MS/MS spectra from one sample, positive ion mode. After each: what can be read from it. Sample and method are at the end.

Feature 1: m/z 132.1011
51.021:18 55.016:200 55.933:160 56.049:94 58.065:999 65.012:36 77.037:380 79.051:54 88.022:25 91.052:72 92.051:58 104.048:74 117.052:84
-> The ion is C6H14NO2+. A better scan would help confirm this. (p = 0.97). Retention 0.4 min.
Annotated peaks: m/z 56.049 C3H6N+ (loss of C3H8O2); m/z 58.065 C3H8N+ (loss of C3H6O2)

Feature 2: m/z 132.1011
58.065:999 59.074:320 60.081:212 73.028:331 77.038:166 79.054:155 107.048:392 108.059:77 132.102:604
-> Ion C6H14NO2+, likely [M+H]+ of C6H13NO2; structure open. (p = 0.90). Retention 0.3 min.
Annotated peaks: m/z 58.065 C3H8N+ (loss of C3H6O2); m/z 60.081 C3H10N+ (loss of C3H4O2); m/z 73.028 C3H5O2+ (loss of C3H9N); m/z 79.054 C6H7+ (loss of 2 H2O + NH3); m/z 132.102 C6H14NO2+ (precursor)
Ranked candidates for C6H13NO2 [M+H]+: Beta-alanine betaine, C[N+](C)(C)CCC(=O)[O-] 56%; other 44%

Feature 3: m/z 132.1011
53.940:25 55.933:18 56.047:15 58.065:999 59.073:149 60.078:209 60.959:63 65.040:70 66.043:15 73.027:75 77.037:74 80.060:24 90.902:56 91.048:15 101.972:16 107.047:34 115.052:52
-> The ion is C6H14NO2+. A better scan would help confirm this. (p = 0.98). Retention 0.5 min.
Annotated peaks: m/z 58.065 C3H8N+ (loss of C3H6O2); m/z 65.040 C5H5+ (loss of CH9NO2); m/z 73.027 C3H5O2+ (loss of C3H9N)
Ranked candidates: (2-hydroxy-3-oxopropyl)-trimethylazanium, C[N+](C)(C)CC(O)C=O as [M]+ 17%; Beta-alanine betaine, C[N+](C)(C)CCC(=O)[O-] as [M+H]+ 13%; other 70%

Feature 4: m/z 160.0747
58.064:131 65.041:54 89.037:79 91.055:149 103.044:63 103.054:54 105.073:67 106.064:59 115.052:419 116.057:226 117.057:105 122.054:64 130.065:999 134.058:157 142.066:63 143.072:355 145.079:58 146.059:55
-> [M+H]+ of C10H9NO; best candidate, uncertain: quinolin-4-ylmethanol, OCc1ccnc2ccccc12. A better scan would help confirm this. (p = 0.62). Retention 0.5 min.
Annotated peaks: m/z 89.037 C7H5+ (loss of C3H5NO); m/z 91.055 C7H7+ (loss of C3H3NO); m/z 103.054 C8H7+ (loss of C2H3NO); m/z 106.064 C7H8N+ (loss of C3H2O); m/z 130.065 C9H8N+ (loss of CH2O); m/z 134.058 C8H8NO+ (loss of C2H2); m/z 146.059 C9H8NO+ (loss of CH2)
Ranked candidates for C10H9NO [M+H]+: quinolin-4-ylmethanol, OCc1ccnc2ccccc12 62%; other 38%

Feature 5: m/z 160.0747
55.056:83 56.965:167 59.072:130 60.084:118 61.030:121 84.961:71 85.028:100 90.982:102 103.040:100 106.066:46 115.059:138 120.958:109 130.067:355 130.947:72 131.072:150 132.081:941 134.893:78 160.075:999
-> Ion C10H10NO+, likely [M+H]+ of C10H9NO; structure open. Retention 0.6 min.

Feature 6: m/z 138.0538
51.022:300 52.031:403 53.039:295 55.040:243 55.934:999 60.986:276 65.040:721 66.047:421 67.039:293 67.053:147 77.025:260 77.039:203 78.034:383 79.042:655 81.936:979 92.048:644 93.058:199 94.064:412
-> The ion is C7H8NO2+. Class: Pyridines and derivatives. A better scan would help confirm this. (p = 0.98). Retention 0.1 min.
Annotated peaks: m/z 51.022 C4H3+ (loss of C3H5NO2); m/z 53.039 C4H5+ (loss of C3H3NO2); m/z 65.040 C5H5+ (loss of C2H3NO2); m/z 77.039 C6H5+ (loss of CH3NO2); m/z 78.034 C5H4N+ (loss of C2H4O2); m/z 92.048 C6H6N+ (loss of CH2O2); m/z 94.064 C6H8N+ (loss of CO2)

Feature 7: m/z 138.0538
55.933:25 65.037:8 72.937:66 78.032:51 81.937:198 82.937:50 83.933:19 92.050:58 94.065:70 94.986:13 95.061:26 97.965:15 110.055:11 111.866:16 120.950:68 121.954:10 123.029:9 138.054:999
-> The ion is C7H8NO2+. A better scan would help confirm this. Retention 0.2 min.

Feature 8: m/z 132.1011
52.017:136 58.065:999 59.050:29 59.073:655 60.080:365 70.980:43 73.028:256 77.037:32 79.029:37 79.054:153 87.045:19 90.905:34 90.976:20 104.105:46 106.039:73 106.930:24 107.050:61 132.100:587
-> Ion C6H14NO2+, likely [M+H]+ of C6H13NO2; structure open. (p = 0.89). Retention 0.7 min.
Annotated peaks: m/z 52.017 C3H2N+ (loss of C3H12O2); m/z 58.065 C3H8N+ (loss of C3H6O2); m/z 60.080 C3H10N+ (loss of C3H4O2); m/z 73.028 C3H5O2+ (loss of C3H9N); m/z 79.054 C6H7+ (loss of 2 H2O + NH3); m/z 132.100 C6H14NO2+ (precursor)
Ranked candidates for C6H13NO2 [M+H]+: Beta-alanine betaine, C[N+](C)(C)CCC(=O)[O-] 55%; other 45%

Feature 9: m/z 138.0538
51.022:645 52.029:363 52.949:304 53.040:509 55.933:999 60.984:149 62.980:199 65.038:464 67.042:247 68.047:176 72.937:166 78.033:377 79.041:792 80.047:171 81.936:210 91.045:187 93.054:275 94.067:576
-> The ion is C7H8NO2+. Retention 0.2 min.

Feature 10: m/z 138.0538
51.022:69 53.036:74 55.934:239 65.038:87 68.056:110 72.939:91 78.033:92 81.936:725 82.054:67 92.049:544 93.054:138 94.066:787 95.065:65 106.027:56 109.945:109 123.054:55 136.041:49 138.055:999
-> Ion formula probably C7H8NO2+. Class: Pyridines and derivatives. (p = 0.59). Retention 0.2 min.
Annotated peaks: m/z 51.022 C4H3+ (loss of C3H5NO2); m/z 65.038 C5H5+ (loss of C2H3NO2); m/z 78.033 C5H4N+ (loss of C2H4O2); m/z 92.049 C6H6N+ (loss of CH2O2); m/z 94.066 C6H8N+ (loss of CO2); m/z 106.027 C6H4NO+ (loss of CH4O); m/z 138.055 C7H8NO2+ (precursor)

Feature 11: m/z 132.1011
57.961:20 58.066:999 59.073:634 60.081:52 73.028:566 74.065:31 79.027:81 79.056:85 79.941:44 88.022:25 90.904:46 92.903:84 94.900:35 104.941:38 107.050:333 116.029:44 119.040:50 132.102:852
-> The ion is C6H14NO2+. A better scan would help confirm this. (p = 0.97). Retention 0.6 min.
Annotated peaks: m/z 58.066 C3H8N+ (loss of C3H6O2); m/z 60.081 C3H10N+ (loss of C3H4O2); m/z 73.028 C3H5O2+ (loss of C3H9N); m/z 132.102 C6H14NO2+ (precursor)
Ranked candidates: (2-hydroxy-3-oxopropyl)-trimethylazanium, C[N+](C)(C)CC(O)C=O as [M]+ 16%; Beta-alanine betaine, C[N+](C)(C)CCC(=O)[O-] as [M+H]+ 7%; other 77%

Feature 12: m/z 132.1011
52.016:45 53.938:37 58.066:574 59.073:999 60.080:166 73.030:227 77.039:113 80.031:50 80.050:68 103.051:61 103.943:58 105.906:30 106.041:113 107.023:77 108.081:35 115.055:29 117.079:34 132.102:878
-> Ion C6H14NO2+, likely [M+H]+ of C6H13NO2; structure open. (p = 0.86). Retention 0.5 min.
Annotated peaks: m/z 58.066 C3H8N+ (loss of C3H6O2); m/z 60.080 C3H10N+ (loss of C3H4O2); m/z 73.030 C3H5O2+ (loss of C3H9N); m/z 80.050 C5H6N+ (loss of CH8O2); m/z 132.102 C6H14NO2+ (precursor)
Ranked candidates for C6H13NO2 [M+H]+: Beta-alanine betaine, C[N+](C)(C)CCC(=O)[O-] 53%; other 47%

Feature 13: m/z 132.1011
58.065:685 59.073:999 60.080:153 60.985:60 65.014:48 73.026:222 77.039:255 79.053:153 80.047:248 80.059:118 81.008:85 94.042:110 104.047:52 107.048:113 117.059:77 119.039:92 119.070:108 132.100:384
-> The ion is C6H14NO2+. A better scan would help confirm this. (p = 0.97). Retention 0.4 min.
Annotated peaks: m/z 58.065 C3H8N+ (loss of C3H6O2); m/z 60.080 C3H10N+ (loss of C3H4O2); m/z 79.053 C6H7+ (loss of 2 H2O + NH3); m/z 132.100 C6H14NO2+ (precursor)
Ranked candidates: (2-hydroxy-3-oxopropyl)-trimethylazanium, C[N+](C)(C)CC(O)C=O as [M]+ 16%; Beta-alanine betaine, C[N+](C)(C)CCC(=O)[O-] as [M+H]+ 7%; other 77%

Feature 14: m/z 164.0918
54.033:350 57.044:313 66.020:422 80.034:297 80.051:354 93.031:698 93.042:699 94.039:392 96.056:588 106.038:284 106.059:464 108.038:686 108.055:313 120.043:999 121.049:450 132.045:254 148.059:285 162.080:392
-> [M+H]+ of C7H9N5; best candidate, uncertain: 6-dimethylaminopurine, CN(C)c1ncnc2nc[nH]c12. Class: Imidazopyrimidines. (p = 0.58). Retention 0.5 min.
Annotated peaks: m/z 54.033 C3H4N+; m/z 57.044 C2H5N2+; m/z 94.039 C4H4N3+ (loss of C3H6N2); m/z 96.056 C4H6N3+ (loss of C3H4N2); m/z 108.055 C5H6N3+ (loss of C2H4N2)
Ranked candidates for C7H9N5 [M+H]+: 6-dimethylaminopurine, CN(C)c1ncnc2nc[nH]c12 58%; other 42%

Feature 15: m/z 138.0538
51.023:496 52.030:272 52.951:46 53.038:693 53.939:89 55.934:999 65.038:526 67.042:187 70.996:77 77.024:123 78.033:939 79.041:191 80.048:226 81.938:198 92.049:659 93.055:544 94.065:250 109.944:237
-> The ion is C7H8NO2+. Class: Pyridines and derivatives. (p = 1.00). Retention 0.7 min.
Annotated peaks: m/z 51.023 C4H3+ (loss of C3H5NO2); m/z 53.038 C4H5+ (loss of C3H3NO2); m/z 65.038 C5H5+ (loss of C2H3NO2); m/z 78.033 C5H4N+ (loss of C2H4O2); m/z 80.048 C5H6N+ (loss of C2H2O2); m/z 92.049 C6H6N+ (loss of CH2O2); m/z 94.065 C6H8N+ (loss of CO2)

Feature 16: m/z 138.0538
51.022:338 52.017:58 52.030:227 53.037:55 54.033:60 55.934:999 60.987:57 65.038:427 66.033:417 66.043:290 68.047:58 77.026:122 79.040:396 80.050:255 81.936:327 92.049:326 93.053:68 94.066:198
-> The ion is C7H8NO2+. Class: Pyridines and derivatives. (p = 1.00). Retention 0.1 min.
Annotated peaks: m/z 51.022 C4H3+ (loss of C3H5NO2); m/z 52.017 C3H2N+ (loss of C4H6O2); m/z 53.037 C4H5+ (loss of C3H3NO2); m/z 65.038 C5H5+ (loss of C2H3NO2); m/z 66.033 C4H4N+ (loss of C3H4O2); m/z 80.050 C5H6N+ (loss of C2H2O2); m/z 92.049 C6H6N+ (loss of CH2O2); m/z 94.066 C6H8N+ (loss of CO2)

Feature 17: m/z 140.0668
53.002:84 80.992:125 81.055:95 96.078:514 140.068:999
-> Ion formula probably C5H11NNaO2+. (p = 0.84). Retention 0.3 min.
Annotated peaks: m/z 53.002 C3HO+ (loss of C2H10NNaO); m/z 96.078 C4H11NNa+ (loss of CO2); m/z 140.068 C5H11NNaO2+ (precursor)

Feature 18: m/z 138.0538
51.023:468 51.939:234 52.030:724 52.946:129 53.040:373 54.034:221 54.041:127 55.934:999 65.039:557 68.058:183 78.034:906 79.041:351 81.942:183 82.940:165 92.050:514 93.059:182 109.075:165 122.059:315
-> Ion formula probably C7H8NO2+. (p = 0.64). Retention 0.7 min.
Annotated peaks: m/z 51.023 C4H3+ (loss of C3H5NO2); m/z 53.040 C4H5+ (loss of C3H3NO2); m/z 65.039 C5H5+ (loss of C2H3NO2); m/z 78.034 C5H4N+ (loss of C2H4O2); m/z 92.050 C6H6N+ (loss of CH2O2)

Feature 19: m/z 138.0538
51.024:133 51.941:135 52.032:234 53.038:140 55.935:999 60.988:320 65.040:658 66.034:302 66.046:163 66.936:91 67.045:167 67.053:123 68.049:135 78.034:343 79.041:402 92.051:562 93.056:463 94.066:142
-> The ion is C7H8NO2+. Class: Pyridines and derivatives. (p = 1.00). Retention 0.1 min.
Annotated peaks: m/z 51.024 C4H3+ (loss of C3H5NO2); m/z 53.038 C4H5+ (loss of C3H3NO2); m/z 65.040 C5H5+ (loss of C2H3NO2); m/z 66.034 C4H4N+ (loss of C3H4O2); m/z 67.053 C5H7+ (loss of C2HNO2); m/z 68.049 C4H6N+ (loss of C3H2O2); m/z 78.034 C5H4N+ (loss of C2H4O2); m/z 92.051 C6H6N+ (loss of CH2O2); m/z 94.066 C6H8N+ (loss of CO2)

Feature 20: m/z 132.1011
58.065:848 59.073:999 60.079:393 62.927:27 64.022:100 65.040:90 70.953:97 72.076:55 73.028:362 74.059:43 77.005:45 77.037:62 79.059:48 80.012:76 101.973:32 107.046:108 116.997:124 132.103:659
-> Likely Beta-alanine betaine, C[N+](C)(C)CCC(=O)[O-] or a close isomer (C6H13NO2, [M+H]+). Class: Organonitrogen compounds. A better scan would help confirm this. (p = 0.72). Retention 0.5 min.
Annotated peaks: m/z 58.065 C3H8N+ dimethyliminium; m/z 65.040 C5H5+ (loss of CH9NO2); m/z 73.028 C3H5O2+ (loss of C3H9N); m/z 74.059 C3H8NO+ (loss of C3H6O); m/z 132.103 C6H14NO2+ (precursor)
Ranked candidates for C6H13NO2 [M+H]+: Beta-alanine betaine, C[N+](C)(C)CCC(=O)[O-] 72%; other 28%

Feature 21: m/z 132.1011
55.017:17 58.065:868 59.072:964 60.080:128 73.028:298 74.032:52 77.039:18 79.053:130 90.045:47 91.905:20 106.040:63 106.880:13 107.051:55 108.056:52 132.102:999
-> Ion C6H14NO2+, likely [M+H]+ of C6H13NO2; structure open. (p = 0.89). Retention 0.7 min.
Annotated peaks: m/z 58.065 C3H8N+ (loss of C3H6O2); m/z 60.080 C3H10N+ (loss of C3H4O2); m/z 73.028 C3H5O2+ (loss of C3H9N); m/z 79.053 C6H7+ (loss of 2 H2O + NH3); m/z 132.102 C6H14NO2+ (precursor)
Ranked candidates for C6H13NO2 [M+H]+: Beta-alanine betaine, C[N+](C)(C)CCC(=O)[O-] 55%; other 45%

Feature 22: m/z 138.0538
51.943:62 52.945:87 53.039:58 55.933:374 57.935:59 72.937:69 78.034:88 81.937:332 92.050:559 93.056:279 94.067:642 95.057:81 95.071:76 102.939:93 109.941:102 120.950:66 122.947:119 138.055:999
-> The ion is C7H8NO2+. A better scan would help confirm this. Retention 0.6 min.

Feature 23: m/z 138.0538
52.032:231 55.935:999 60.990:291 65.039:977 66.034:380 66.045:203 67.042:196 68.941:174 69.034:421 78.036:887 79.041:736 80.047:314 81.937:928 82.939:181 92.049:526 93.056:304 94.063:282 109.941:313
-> The ion is C7H8NO2+. A better scan would help confirm this. Retention 0.6 min.

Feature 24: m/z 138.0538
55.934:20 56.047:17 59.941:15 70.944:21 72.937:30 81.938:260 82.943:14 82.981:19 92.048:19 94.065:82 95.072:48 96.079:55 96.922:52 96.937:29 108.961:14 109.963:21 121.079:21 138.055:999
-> The ion is C7H8NO2+. A better scan would help confirm this. Retention 0.6 min.

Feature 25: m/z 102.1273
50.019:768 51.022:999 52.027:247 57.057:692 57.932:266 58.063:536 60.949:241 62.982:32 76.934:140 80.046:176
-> The ion is C6H16N+. A better scan would help confirm this. Some main peaks are unassigned, so the spectrum may be mixed. Retention 0.4 min.

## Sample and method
Organism: Antarctic bacteria
MS platform: Agilent QTOF
Medium: ISP4
Treatment: sodium nitroprusside (SNP)
Dataset: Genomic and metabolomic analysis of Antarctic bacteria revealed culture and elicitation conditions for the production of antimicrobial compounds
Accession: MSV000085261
